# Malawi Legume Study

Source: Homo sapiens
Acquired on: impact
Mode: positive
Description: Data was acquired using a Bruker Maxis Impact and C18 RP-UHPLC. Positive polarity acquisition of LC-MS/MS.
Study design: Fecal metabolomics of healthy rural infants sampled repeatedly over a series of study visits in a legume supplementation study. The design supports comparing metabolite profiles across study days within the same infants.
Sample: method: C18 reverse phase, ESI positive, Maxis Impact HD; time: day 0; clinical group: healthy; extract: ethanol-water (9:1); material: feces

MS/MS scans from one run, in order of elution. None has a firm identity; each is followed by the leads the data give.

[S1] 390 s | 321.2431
81.071 [1] = C6H9+;
87.045 [5] = C4H7O2+;
95.086 [2] = C7H11+;
113.061 [12] = C6H9O2+;
121.102 [2] = C9H13+;
133.102 [2] = C10H13+;
145.102 [2];
147.118 [2] = C11H15+;
197.157 [2];
219.211 [2];
245.228 [4];
301.256 [3];
319.265 [3];
321.243 [100] = precursor
Assignment: Tentative composition C18H34NaO3+. (p = 0.78).
Chance of each structure for C18H34O3 [M+Na]+: FA 18:1+1O, CCCCCCCCC1OC1CCCCCCCC(=O)O: 0.06; not listed: 0.94

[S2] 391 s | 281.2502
81.071 [25] = C6H9+;
83.086 [20] = C6H11+;
97.103 [21] = C7H13+;
109.101 [23] = C8H13+;
111.117 [25] = C8H15+;
121.104 [18];
123.117 [22] = C9H15+;
133.102 [27] = C10H13+;
141.130 [100];
181.159 [19] = C12H21O+;
245.227 [21] = C18H29+ (2 H2O lost);
253.253 [28] = C17H33O+ (CO lost);
263.241 [20] = C18H31O+ (H2O lost);
281.251 [27] = precursor
Assignment: Tentative composition C18H33O2+. (p = 0.86)

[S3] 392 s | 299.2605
81.070 [17] = C6H9+;
83.086 [9] = C6H11+;
97.102 [15] = C7H13+;
107.085 [8] = C8H11+;
109.103 [10] = C8H13+;
111.120 [9];
123.120 [11];
125.131 [8] = C9H17+;
141.128 [22] = C9H17O+;
245.226 [12] = C18H29+ (3 H2O lost);
253.256 [21] = C17H33O+ (CH2O2 lost);
263.242 [24];
281.250 [28] = C18H33O2+ (H2O lost);
299.260 [100] = precursor
Assignment: C18H35O3+; most likely C18H34O3 as [M+H]+. No structure assigned. (p = 0.87).
Chance of each structure for C18H34O3 [M+H]+: 10-Oxooctadecanoic acid, CCCCCCCCC(=O)CCCCCCCCC(=O)O: 0.26; FA 18:1+1O, CCCCCCCCC1OC1CCCCCCCC(=O)O: 0.05; not listed: 0.69

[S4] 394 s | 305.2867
81.070 [14] = C6H9+;
95.087 [19] = C7H11+;
107.087 [8] = C8H11+;
109.102 [16] = C8H13+;
111.116 [5];
121.103 [17] = C9H13+;
123.118 [10] = C9H15+;
135.111 [6];
137.132 [5] = C10H17+;
147.119 [9] = C11H15+;
189.168 [8];
193.199 [6];
287.276 [27] = C21H35+ (H2O lost);
305.288 [100] = precursor
Assignment: Tentative composition C21H37O+. (p = 0.54)

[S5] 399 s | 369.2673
79.054 [33] = C6H7+;
81.071 [55] = C6H9+;
93.070 [86] = C7H9+;
95.086 [63] = C7H11+;
107.086 [41] = C8H11+;
119.086 [37] = C9H11+;
121.103 [79] = C9H13+;
135.118 [72] = C10H15+;
147.118 [29] = C11H15+;
149.133 [36] = C11H17+;
161.136 [36];
231.216 [100];
249.223 [43] = C17H29O+;
309.246 [34] = C19H33O3+ (C2H4O2 lost)
Assignment: C21H37O5+; most likely C21H36O5 as [M+H]+. No structure assigned. (p = 0.76).
Chance of each structure for C21H36O5 [M+H]+: 1,4r-diacetoxy-2r-hydroxy-n-heptadec-16-yne, C#CCCCCCCCCCCCC(CC(O)COC(C)=O)OC(C)=O: 0.14; not listed: 0.86

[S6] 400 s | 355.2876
81.071 [22] = C6H9+;
83.086 [11] = C6H11+;
95.087 [23] = C7H11+;
109.102 [12] = C8H13+;
123.118 [10] = C9H15+;
149.134 [14] = C11H17+;
161.134 [11] = C12H17+;
165.167 [12] = C12H21+;
245.229 [48] = C18H29+;
263.240 [100] = C18H31O+ (C3H8O3 lost);
264.243 [15];
337.277 [47] = C21H37O3+ (H2O lost);
338.281 [15];
355.286 [38] = precursor
Assignment: Probably MG 18:2, C21H38O4, as [M+H]+. (p = 0.75)

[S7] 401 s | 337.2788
81.070 [8] = C6H9+;
83.086 [7] = C6H11+;
93.071 [2] = C7H9+;
95.086 [6] = C7H11+;
97.102 [4] = C7H13+;
107.085 [3] = C8H11+;
109.102 [5] = C8H13+;
121.103 [3] = C9H13+;
123.117 [2] = C9H15+;
133.103 [2] = C10H13+;
135.116 [2] = C10H15+;
263.236 [2] = C18H31O+ (C3H6O2 lost);
321.283 [2];
337.278 [100] = precursor
Assignment: Tentatively the lipid MG 18:2 (C21H38O4, [M+H-H2O]+). (p = 0.57)

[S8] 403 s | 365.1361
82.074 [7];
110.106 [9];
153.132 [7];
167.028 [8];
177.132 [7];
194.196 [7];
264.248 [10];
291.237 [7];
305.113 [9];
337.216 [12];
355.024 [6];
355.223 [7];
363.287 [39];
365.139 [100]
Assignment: Tentative composition C20H22NaO5+. Another ion of the same compound would help confirm this.

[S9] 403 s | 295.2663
79.056 [2] = C6H7+;
81.070 [6] = C6H9+;
83.086 [4] = C6H11+;
85.104 [3];
87.044 [11] = C4H7O2+;
91.056 [2] = C7H7+;
95.050 [7] = C6H7O+;
95.087 [6] = C7H11+;
97.102 [5] = C7H13+;
109.101 [3] = C8H13+;
113.060 [46] = C6H9O2+;
121.102 [4] = C9H13+;
277.259 [5];
295.266 [100] = precursor
Assignment: C19H35O2+; most likely C19H34O2 as [M+H]+. No structure assigned. (p = 0.71)

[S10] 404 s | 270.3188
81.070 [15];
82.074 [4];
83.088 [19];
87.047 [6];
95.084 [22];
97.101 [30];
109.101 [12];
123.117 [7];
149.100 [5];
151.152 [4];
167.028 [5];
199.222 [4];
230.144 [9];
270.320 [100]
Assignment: Tentative composition C18H40N+. This scan alone may not settle the call.

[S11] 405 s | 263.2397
95.086 [10] = C7H11+;
97.063 [8];
109.102 [24] = C8H13+;
121.101 [26] = C9H13+;
123.114 [9];
133.104 [8] = C10H13+;
135.116 [9] = C10H15+;
148.119 [11];
151.150 [22] = C11H19+;
161.131 [7];
165.171 [8];
245.228 [16] = C18H29+ (H2O lost);
245.260 [9];
263.240 [100] = precursor
Assignment: Tentative composition C18H31O+. Possibly formed in the source. (p = 0.66)

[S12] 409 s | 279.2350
81.071 [30] = C6H9+;
95.087 [46] = C7H11+;
96.089 [7];
109.103 [45] = C8H13+;
111.117 [5] = C8H15+;
123.118 [30] = C9H15+;
133.104 [6];
137.135 [29] = C10H17+;
209.162 [6];
223.171 [9] = C14H23O2+ (C4H8 lost);
243.213 [7] = C18H27+ (2 H2O lost);
261.224 [13] = C18H29O+ (H2O lost);
262.225 [6];
279.235 [100] = precursor
Assignment: Probably FA 18:3, C18H30O2, as [M+H]+. (p = 0.79)

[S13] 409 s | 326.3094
92.058 [4];
93.072 [5] = C7H9+;
95.087 [12] = C7H11+;
122.023 [5];
140.096 [4];
181.080 [5];
197.140 [4];
223.144 [4];
231.217 [4];
265.264 [4];
307.094 [5];
308.300 [5] = C20H38NO+ (H2O lost);
309.281 [35] = C20H37O2+ (NH3 lost);
326.309 [100] = precursor
Assignment: Tentative composition C20H40NO2+. (p = 0.65)

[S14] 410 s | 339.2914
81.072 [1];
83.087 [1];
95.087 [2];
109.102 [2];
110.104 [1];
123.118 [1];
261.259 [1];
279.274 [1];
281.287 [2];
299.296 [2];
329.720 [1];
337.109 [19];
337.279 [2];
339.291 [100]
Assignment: The ion is C21H39O3+. This scan alone may not settle the call.

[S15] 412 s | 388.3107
81.071 [45] = C6H9+;
83.086 [15] = C6H11+;
95.087 [62] = C7H11+;
109.103 [30] = C8H13+;
121.102 [17] = C9H13+;
123.119 [26] = C9H15+;
135.118 [16] = C10H15+;
137.134 [17] = C10H17+;
233.230 [37];
251.241 [23] = C17H31O+;
293.251 [35] = C19H33O2+ (C2H9NO3 lost);
311.262 [100] = C19H35O3+ (C2H7NO2 lost);
312.266 [16];
353.273 [30] = C21H37O4+ (H2O + NH3 lost)
Assignment: Tentatively 1,4r-diacetoxy-2r-hydroxy-n-heptadeca-16-ene, C=CCCCCCCCCCCCC(CC(O)COC(C)=O)OC(C)=O or a related isomer (C21H38O5, [M+NH4]+). Class: Fatty Acyls. (p = 0.51).
Chance of each structure for C21H38O5 [M+NH4]+: 1,4r-diacetoxy-2r-hydroxy-n-heptadeca-16-ene, C=CCCCCCCCCCCCC(CC(O)COC(C)=O)OC(C)=O: 0.30; [(2R,4R)-2-acetyloxy-1-hydroxyheptadec-16-en-4-yl] acetate, C=CCCCCCCCCCCCC(CC(CO)OC(C)=O)OC(C)=O: 0.12; (9-acetyloxy-17-oxoheptadecan-8-yl) acetate, CCCCCCCC(OC(C)=O)C(CCCCCCCC=O)OC(C)=O: 0.06; 1,2r-diacetoxy-4r-hydroxy-n-heptadeca-16-ene, C=CCCCCCCCCCCCC(O)CC(COC(C)=O)OC(C)=O: 0.05; not listed: 0.47

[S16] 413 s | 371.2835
81.071 [80] = C6H9+;
83.087 [18] = C6H11+;
95.087 [100] = C7H11+;
97.102 [15] = C7H13+;
109.102 [55] = C8H13+;
121.102 [21] = C9H13+;
123.118 [30] = C9H15+;
135.118 [22] = C10H15+;
137.134 [24] = C10H17+;
149.135 [17] = C11H17+;
233.229 [46] = C17H29+;
251.241 [20] = C17H31O+;
293.252 [45] = C19H33O2+ (C2H6O3 lost);
311.263 [21] = C19H35O3+ (C2H4O2 lost)
Assignment: C21H39O5+; most likely C21H38O5 as [M+H]+. No structure assigned. This scan alone may not settle the call. (p = 0.77)

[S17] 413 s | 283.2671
81.070 [27] = C6H9+;
83.087 [23] = C6H11+;
95.086 [26] = C7H11+;
97.102 [35] = C7H13+;
111.081 [16] = C7H11O+;
121.103 [21] = C9H13+;
135.115 [30];
149.132 [27] = C11H17+;
150.140 [23];
181.164 [17];
219.213 [63] = C16H27+ (C2H8O2 lost);
237.227 [75];
247.243 [19] = C18H31+ (2 H2O lost);
283.268 [100] = precursor
Assignment: Tentative composition C18H35O2+. This scan alone may not settle the call. (p = 0.68)

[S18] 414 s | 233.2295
79.055 [8] = C6H7+;
81.072 [6] = C6H9+;
93.069 [10];
95.088 [15] = C7H11+;
107.086 [11] = C8H11+;
109.103 [8] = C8H13+;
121.102 [16] = C9H13+;
135.116 [10];
136.121 [6];
149.133 [10] = C11H17+ (C6H12 lost);
151.148 [6] = C11H19+ (C6H10 lost);
163.148 [4] = C12H19+ (C5H10 lost);
177.171 [7];
233.229 [100] = precursor
Assignment: Tentative composition C17H29+. Possibly formed in the source. (p = 0.69)

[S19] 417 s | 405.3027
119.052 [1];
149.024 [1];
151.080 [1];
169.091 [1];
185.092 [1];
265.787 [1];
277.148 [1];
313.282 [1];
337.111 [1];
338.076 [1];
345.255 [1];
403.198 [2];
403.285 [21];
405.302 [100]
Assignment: Tentative composition C25H41O4+. This scan alone may not settle the call.

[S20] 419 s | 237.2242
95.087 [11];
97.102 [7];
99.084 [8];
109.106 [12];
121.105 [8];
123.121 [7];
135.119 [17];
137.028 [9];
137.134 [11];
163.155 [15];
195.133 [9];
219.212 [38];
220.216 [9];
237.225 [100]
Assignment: Tentative composition C16H29O+.

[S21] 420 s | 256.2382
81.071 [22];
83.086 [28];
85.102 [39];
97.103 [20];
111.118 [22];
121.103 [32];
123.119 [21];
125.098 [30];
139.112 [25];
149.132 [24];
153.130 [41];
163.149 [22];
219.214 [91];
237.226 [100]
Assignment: The ion is C16H31O2+. The selected precursor is its M+1 isotope peak. (p = 0.96)

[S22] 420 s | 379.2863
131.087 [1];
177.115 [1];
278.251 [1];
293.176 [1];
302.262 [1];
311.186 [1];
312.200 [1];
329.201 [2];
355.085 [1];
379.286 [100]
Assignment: Tentative composition C23H39O4+. This scan alone may not settle the call.

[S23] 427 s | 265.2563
83.087 [11] = C6H11+;
85.101 [3] = C6H13+;
97.072 [3];
97.105 [4];
109.103 [4] = C8H13+;
111.117 [5] = C8H15+;
121.104 [13] = C9H13+;
125.098 [3] = C8H13O+;
135.120 [6];
139.114 [7] = C9H15O+;
149.137 [10];
151.150 [7] = C11H19+;
247.243 [17] = C18H31+ (H2O lost);
265.257 [100] = precursor
Assignment: Tentative composition C18H33O+. (p = 0.66)

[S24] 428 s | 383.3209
81.071 [100] = C6H9+;
83.087 [28] = C6H11+;
93.071 [43] = C7H9+;
95.086 [90] = C7H11+;
97.103 [26] = C7H13+;
107.086 [28] = C8H11+;
109.102 [32] = C8H13+;
111.118 [34] = C8H15+;
121.101 [61] = C9H13+;
123.117 [35] = C9H15+;
135.119 [26] = C10H15+;
149.133 [36] = C11H17+;
287.279 [60] = C21H35+ (C2H8O4 lost);
305.294 [53]
Assignment: Tentative composition C23H43O4+. This scan alone may not settle the call. (p = 0.85)

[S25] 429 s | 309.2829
83.087 [32] = C6H11+;
95.086 [46] = C7H11+;
97.102 [30] = C7H13+;
111.117 [18] = C8H15+;
121.102 [23] = C9H13+;
135.118 [26] = C10H15+;
151.147 [19] = C11H19+;
165.127 [18] = C11H17O+;
179.181 [17] = C13H23+;
189.167 [23];
245.231 [82] = C18H29+ (C2H8O2 lost);
263.241 [100] = C18H31O+ (C2H6O lost);
264.247 [23];
309.283 [52] = precursor
Assignment: C20H37O2+; most likely C20H36O2 as [M+H]+. No structure assigned. This scan alone may not settle the call. (p = 0.72)

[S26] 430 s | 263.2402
79.054 [10] = C6H7+;
95.086 [19] = C7H11+;
97.067 [14] = C6H9O+;
107.086 [10] = C8H11+;
109.103 [39] = C8H13+;
111.082 [11] = C7H11O+;
121.100 [33];
123.117 [24] = C9H15+;
137.134 [9] = C10H17+;
149.137 [11];
245.227 [43] = C18H29+ (H2O lost);
246.232 [10];
261.266 [9];
263.240 [100] = precursor
Assignment: Tentative composition C18H31O+. (p = 0.66)

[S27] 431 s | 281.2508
83.088 [87] = C6H11+;
95.087 [37] = C7H11+;
97.103 [78] = C7H13+;
111.119 [64] = C8H15+;
119.087 [54] = C9H11+;
125.137 [39];
133.103 [52] = C10H13+;
137.097 [32] = C9H13O+;
165.133 [46];
175.150 [37];
179.145 [36] = C12H19O+;
245.229 [100] = C18H29+ (2 H2O lost);
263.239 [99] = C18H31O+ (H2O lost);
281.253 [35]
Assignment: Tentatively the lipid FA 18:2 (C18H32O2, [M+H]+). (p = 0.54)

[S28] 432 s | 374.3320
95.088 [12] = C7H11+;
97.101 [19] = C7H13+;
121.103 [16] = C9H13+;
135.118 [19] = C10H15+;
247.247 [20];
265.255 [100] = C18H33O+;
266.263 [19];
267.262 [9];
283.263 [10] = C18H35O2+ (C3H9NO2 lost);
339.226 [36];
339.294 [34] = C21H39O3+ (H2O + NH3 lost);
340.296 [14];
357.304 [28] = C21H41O4+ (NH3 lost);
358.312 [12]
Assignment: Probably MG 18:1, C21H40O4, as [M+NH4]+. (p = 0.88)

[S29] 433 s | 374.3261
95.087 [13] = C7H11+;
121.104 [15];
135.119 [24] = C10H15+;
149.133 [22] = C11H17+;
163.148 [13] = C12H19+;
165.168 [12];
247.251 [25];
265.255 [100] = C18H33O+;
266.264 [16];
283.262 [20];
339.224 [21];
339.293 [85] = C21H39O3+ (H2O + NH3 lost);
357.230 [23];
357.304 [47] = C21H41O4+ (NH3 lost)
Assignment: Tentative composition C21H44NO4+. (p = 0.66)
